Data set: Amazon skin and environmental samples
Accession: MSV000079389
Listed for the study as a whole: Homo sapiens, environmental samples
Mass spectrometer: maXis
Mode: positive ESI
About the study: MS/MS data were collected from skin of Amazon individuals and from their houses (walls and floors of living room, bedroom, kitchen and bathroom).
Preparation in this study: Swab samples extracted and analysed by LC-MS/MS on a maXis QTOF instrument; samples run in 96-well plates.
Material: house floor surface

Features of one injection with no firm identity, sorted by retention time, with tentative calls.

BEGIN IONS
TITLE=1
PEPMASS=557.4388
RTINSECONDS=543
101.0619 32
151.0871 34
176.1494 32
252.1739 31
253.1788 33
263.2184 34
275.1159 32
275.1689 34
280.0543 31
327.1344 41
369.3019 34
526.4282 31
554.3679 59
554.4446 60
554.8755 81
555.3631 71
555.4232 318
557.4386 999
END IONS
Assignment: No confident formula. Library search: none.

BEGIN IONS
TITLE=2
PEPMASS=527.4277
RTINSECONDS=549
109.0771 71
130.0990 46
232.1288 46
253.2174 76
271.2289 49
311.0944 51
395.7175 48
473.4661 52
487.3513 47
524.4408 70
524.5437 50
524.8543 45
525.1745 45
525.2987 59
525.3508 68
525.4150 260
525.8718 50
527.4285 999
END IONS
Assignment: Low-mass fragments fit 109.0771 C6H9N2+. No confident formula. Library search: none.

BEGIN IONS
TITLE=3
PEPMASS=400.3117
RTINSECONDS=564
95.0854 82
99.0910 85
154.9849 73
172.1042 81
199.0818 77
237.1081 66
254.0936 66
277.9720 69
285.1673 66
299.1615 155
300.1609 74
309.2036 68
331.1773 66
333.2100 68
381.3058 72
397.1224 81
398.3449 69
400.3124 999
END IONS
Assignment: Low-mass fragments fit 99.0910 C5H11N2+, 95.0854 C7H11+. No confident formula. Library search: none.
